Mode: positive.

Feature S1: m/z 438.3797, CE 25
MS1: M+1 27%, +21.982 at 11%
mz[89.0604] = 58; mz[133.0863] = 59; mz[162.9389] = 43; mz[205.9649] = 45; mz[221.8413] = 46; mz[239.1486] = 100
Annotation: Tentative composition C23H52NO6+. A better scan would help confirm this. tR 2.6 min.

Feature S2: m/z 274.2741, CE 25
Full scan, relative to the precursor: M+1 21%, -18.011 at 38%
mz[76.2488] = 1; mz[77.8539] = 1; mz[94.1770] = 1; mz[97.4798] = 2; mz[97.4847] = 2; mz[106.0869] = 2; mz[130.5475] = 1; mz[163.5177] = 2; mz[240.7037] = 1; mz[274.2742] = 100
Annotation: The ion is C16H36NO2+. A better scan would help confirm this. tR 2.6 min.

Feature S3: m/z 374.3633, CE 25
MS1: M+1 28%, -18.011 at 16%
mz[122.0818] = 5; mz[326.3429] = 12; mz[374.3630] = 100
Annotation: Tentative composition C22H48NO3+. Estimated probability 0.75. tR 2.6 min.
Annotated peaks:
- 374.3630 = C22H48NO3+ (precursor)
- 326.3429 = C21H44NO+ (CH4O2 lost)
- 122.0818 = C4H12NO3+

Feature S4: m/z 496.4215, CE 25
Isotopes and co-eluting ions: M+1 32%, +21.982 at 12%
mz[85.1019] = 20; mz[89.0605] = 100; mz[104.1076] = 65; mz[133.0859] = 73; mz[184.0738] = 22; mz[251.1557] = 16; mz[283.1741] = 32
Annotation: The ion is C26H58NO7+. Class: Organooxygen compounds. A better scan would help confirm this. Estimated probability 0.97. tR 2.6 min.
Annotated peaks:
- 85.1019 = C6H13+

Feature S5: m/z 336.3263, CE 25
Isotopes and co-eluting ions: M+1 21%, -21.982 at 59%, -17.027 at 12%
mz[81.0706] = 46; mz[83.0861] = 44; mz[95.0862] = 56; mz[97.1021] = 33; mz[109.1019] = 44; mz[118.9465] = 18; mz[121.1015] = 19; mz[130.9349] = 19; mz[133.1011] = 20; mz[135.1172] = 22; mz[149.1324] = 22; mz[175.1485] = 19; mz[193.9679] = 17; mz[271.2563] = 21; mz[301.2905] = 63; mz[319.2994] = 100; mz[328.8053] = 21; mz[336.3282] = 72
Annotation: The ion is C22H42NO+. Estimated probability 0.99. tR 2.6 min.
Annotated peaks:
- 336.3282 = C22H42NO+ (precursor)
- 301.2905 = C22H37+ (H2O + NH3 lost)
- 175.1485 = C13H19+ (C9H23NO lost)
- 149.1324 = C11H17+ (C11H25NO lost)
- 135.1172 = C10H15+
- 133.1011 = C10H13+
- 121.1015 = C9H13+
- 109.1019 = C8H13+
- 97.1021 = C7H13+
- 95.0862 = C7H11+
- 83.0861 = C6H11+
- 81.0706 = C6H9+

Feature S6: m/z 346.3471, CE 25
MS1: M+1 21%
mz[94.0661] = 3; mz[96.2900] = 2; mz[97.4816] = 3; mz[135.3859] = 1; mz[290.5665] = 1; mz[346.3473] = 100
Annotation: Tentative composition C24H44N+. A better scan would help confirm this. tR 2.6 min.

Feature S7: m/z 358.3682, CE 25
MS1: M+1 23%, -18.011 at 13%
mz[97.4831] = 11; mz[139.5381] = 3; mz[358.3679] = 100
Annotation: The ion is C22H48NO2+. A better scan would help confirm this. tR 2.6 min.

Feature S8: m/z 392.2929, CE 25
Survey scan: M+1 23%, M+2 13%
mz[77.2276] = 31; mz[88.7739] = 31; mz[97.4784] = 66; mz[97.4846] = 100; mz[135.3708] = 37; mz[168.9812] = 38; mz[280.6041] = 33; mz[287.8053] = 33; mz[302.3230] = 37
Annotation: The ion is C22H43KNO2+. Another ion of the same compound would help confirm this. Much of the strong signal is not assigned to this ion. tR 2.7 min.

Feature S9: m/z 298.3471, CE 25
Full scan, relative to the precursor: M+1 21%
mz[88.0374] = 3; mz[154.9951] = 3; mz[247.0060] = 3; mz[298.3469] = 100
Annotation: Tentative composition C20H44N+. tR 2.7 min.

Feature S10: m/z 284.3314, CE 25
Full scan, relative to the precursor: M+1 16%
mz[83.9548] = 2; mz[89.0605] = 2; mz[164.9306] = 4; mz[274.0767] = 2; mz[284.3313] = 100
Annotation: Tentative composition C19H42N+. tR 2.7 min.

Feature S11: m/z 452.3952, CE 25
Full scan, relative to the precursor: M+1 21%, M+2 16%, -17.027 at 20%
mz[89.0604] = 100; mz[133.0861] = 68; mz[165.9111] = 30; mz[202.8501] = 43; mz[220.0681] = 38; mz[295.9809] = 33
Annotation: [M+NH4]+ of C24H50O6; a weak lead is CCCCCCCCCCCCCCOCCOCCOCCOCCOCCO or something close to it. A better scan would help confirm this. Estimated probability 0.59. tR 2.7 min.
Chance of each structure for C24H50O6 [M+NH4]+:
- CCCCCCCCCCCCCCOCCOCCOCCOCCOCCO 59%
- not listed 41%

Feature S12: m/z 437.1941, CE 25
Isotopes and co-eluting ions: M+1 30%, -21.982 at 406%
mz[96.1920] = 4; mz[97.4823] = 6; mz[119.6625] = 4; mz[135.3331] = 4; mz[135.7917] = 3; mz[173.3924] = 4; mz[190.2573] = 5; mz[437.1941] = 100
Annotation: Tentative composition C24H30NaO6+. Another ion of the same compound would help confirm this. tR 2.7 min.

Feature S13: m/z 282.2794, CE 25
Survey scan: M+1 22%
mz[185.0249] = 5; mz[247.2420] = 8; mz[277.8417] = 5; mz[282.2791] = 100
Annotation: Tentative composition C18H36NO+. tR 2.7 min.

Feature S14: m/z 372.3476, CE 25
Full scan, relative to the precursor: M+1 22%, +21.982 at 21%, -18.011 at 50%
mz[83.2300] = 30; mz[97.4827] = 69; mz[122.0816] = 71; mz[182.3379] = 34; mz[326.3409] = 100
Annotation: The ion is C22H46NO3+. A better scan would help confirm this. tR 2.7 min.

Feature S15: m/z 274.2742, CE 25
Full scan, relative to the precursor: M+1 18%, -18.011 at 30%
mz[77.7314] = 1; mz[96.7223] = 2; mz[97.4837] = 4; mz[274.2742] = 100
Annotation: The ion is C16H36NO2+. A better scan would help confirm this. tR 2.7 min.

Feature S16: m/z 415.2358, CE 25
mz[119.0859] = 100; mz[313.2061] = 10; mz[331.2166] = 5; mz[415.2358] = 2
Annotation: Fragments with one fitting formula: 119.0859 C9H11+. Ranked ion formulas (unconfirmed): C20H36N2O5P+ (score 0.13, explains 74%). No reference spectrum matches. The spectrum may be mixed. tR 2.8 min.

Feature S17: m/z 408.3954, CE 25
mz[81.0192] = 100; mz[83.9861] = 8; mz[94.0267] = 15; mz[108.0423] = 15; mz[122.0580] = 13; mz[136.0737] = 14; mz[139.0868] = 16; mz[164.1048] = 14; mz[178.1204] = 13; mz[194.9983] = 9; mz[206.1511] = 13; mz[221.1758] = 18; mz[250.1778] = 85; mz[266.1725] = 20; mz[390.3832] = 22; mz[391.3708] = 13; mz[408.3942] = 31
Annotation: The ion is C25H50N3O+. A better scan would help confirm this. Much of the strong signal is not assigned to this ion. The spectrum may be mixed. tR 2.8 min.

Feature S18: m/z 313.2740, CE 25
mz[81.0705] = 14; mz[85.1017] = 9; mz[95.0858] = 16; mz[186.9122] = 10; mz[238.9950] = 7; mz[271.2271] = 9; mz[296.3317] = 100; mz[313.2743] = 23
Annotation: Tentative composition C19H37O3+. The spectrum may be mixed. tR 2.8 min.

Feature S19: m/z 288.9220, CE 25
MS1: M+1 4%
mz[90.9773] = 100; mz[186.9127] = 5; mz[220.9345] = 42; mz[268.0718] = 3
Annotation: Likely inorganic or metal-containing ion. Estimated probability 0.65. tR 2.8 min.

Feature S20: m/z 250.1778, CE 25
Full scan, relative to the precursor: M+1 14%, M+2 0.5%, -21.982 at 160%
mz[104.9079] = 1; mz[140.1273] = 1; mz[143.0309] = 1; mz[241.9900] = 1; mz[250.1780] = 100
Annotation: The ion is C13H25NNaO2+. Another ion of the same compound would help confirm this. tR 2.8 min.

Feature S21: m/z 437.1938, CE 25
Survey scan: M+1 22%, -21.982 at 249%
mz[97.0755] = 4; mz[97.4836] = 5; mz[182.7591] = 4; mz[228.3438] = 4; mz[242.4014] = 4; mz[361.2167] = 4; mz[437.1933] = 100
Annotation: Tentative composition C24H30NaO6+. Another ion of the same compound would help confirm this. tR 2.9 min.

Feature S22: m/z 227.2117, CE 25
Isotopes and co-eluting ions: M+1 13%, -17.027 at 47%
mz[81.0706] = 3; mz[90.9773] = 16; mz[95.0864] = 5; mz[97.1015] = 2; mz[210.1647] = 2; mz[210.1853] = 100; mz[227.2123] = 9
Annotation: Likely formula C13H26N2O ([M+H]+, ion C13H27N2O+). Estimated probability 0.75. tR 2.9 min.
Annotated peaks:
- 227.2123 = C13H27N2O+ (precursor)
- 210.1853 = C13H24NO+ (NH3 lost)
- 95.0864 = C7H11+ (C6H16N2O lost)

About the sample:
Sample origin: Homo sapiens
Acquired on: Thermo Q Exactive Orbitrap
Strain: RCC4
Medium: DMEM with 10% fetal bovine serum
Material: renal cancer cells
Genotype: STBD1 knockdown (shSTBD1)
Method: positive ion mode
Extract: methanol-chloroform lipid extraction
Title: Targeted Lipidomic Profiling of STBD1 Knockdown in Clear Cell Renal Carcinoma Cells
